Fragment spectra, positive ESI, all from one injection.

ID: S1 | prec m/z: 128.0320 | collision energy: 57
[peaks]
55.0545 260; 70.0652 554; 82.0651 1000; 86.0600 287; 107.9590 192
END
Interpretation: Tentative composition C3H7NNaO3+. Much of the strong signal is not assigned to this ion. It comes off at 8.6 min.

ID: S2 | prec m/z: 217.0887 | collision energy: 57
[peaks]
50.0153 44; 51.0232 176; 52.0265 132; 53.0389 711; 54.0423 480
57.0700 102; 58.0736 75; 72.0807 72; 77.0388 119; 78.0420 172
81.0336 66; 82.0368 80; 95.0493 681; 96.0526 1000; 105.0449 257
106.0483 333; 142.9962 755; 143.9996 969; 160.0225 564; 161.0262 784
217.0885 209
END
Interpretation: Probably not a sample metabolite as such: magnesium adduct ion, MgC4H16N3O4Na+. It comes off at 8.4 min.

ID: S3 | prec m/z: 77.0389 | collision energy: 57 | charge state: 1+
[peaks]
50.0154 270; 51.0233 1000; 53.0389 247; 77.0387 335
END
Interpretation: Tentative composition C6H5+. Possibly formed in the source. It comes off at 8.6 min.
Fragment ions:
50.0154: C4H2+•
51.0233: C4H3+ loss of C2H2
77.0387: precursor

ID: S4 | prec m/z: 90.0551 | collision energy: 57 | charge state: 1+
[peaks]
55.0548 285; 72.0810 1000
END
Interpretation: Composition C3H8NO2+; not identified further. Much of the strong signal is not assigned to this ion. It comes off at 8.4 min.

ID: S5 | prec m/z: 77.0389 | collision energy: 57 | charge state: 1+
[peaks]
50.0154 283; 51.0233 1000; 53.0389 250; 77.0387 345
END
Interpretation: Composition C6H5+; not identified further. Possibly formed in the source. It comes off at 8.5 min.
Fragment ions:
50.0154: C4H2+•
51.0233: C4H3+ loss of C2H2
77.0387: precursor

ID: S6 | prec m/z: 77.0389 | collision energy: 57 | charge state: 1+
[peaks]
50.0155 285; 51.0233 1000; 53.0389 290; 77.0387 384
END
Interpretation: Tentative composition C6H5+. Possibly formed in the source. It comes off at 8.4 min.
Fragment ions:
50.0155: C4H2+•
51.0233: C4H3+ loss of C2H2
77.0387: precursor

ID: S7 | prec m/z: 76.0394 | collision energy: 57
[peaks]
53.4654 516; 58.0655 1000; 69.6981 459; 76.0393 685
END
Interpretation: Tentative composition C2H6NO2+. A better scan would help confirm this. It comes off at 8.4 min.

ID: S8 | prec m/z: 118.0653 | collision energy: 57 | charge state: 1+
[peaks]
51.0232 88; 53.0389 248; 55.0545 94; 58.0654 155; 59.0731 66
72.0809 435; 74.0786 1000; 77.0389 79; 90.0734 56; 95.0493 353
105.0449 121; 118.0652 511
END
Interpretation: Composition C8H8N+; not identified further. A better scan would help confirm this. It comes off at 8.8 min.

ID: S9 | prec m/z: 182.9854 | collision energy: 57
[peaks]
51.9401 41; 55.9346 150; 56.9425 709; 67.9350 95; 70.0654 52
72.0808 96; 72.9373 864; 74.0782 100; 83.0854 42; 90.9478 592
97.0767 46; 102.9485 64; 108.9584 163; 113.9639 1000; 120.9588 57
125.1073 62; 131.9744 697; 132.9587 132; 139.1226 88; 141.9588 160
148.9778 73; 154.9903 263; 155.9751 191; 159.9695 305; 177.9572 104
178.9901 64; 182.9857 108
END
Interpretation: Likely inorganic or metal-containing ion. It comes off at 8.4 min.

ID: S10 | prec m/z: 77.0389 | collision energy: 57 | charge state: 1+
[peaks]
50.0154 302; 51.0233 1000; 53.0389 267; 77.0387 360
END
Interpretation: Tentative composition C6H5+. Possibly formed in the source. It comes off at 8.5 min.
Fragment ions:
50.0154: C4H2+•
51.0233: C4H3+ loss of C2H2
77.0387: precursor

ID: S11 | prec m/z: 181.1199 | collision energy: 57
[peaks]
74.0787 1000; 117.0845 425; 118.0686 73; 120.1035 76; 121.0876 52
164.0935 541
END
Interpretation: Neutral losses: NH3 to 164.0935. Small ions: 164.0935 C7H10N5+. No formula scored well. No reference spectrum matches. It comes off at 8.7 min.

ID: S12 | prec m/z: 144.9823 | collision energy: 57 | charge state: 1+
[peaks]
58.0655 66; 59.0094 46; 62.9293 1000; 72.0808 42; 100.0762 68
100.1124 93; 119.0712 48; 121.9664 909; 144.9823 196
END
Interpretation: Likely inorganic or metal-containing ion. A better scan would help confirm this. It comes off at 8.4 min.

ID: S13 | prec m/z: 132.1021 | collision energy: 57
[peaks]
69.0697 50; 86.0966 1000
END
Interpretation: [M+H]+ of C6H13NO2; a weak lead is Isoleucine, CCC(C)C(N)C(=O)O or something close to it. It comes off at 8.7 min.
Ranked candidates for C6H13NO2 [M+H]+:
Isoleucine, CCC(C)C(N)C(=O)O 53%
Leucine, CC(C)CC(N)C(=O)O 9%
Norleucine, CCCCC(N)C(=O)O 3%
none of these 35%
Fragment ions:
69.0697: C5H9+ loss of CH5NO2
86.0966: C5H12N+ loss of CH2O2

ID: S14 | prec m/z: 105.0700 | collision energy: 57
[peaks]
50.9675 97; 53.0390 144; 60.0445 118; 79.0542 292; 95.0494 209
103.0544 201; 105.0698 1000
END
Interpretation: Composition C8H9+; not identified further. The spectrum may be mixed. It comes off at 8.7 min.

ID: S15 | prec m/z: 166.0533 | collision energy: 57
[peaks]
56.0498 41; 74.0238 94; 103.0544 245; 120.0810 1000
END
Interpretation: Tentative composition C5H12NO3S+. Much of the strong signal is not assigned to this ion. The spectrum may be mixed. It comes off at 8.5 min.

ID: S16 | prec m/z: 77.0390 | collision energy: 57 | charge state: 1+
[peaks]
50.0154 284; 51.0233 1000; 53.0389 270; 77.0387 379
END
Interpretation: Tentatively Phenol, Oc1ccccc1 (C6H6O, [M+H-H2O]+). It comes off at 8.7 min.
Ranked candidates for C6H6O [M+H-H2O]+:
Phenol, Oc1ccccc1 61%
none of these 39%
Fragment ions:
50.0154: C4H2+•
51.0233: C4H3+ loss of C2H2
77.0387: precursor

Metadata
Source given for the study: Eggerthella lenta
Acquired on: Thermo Q Exactive HF hybrid Orbitrap
Sample: material: Bacterial culture supernatant; strain: 2243; arg group: HR; chromatography: HILIC; ACQUITY UPLC BEH Amide (150 x 2.1mm,1.7um); time point: TP4; time: 56
Title: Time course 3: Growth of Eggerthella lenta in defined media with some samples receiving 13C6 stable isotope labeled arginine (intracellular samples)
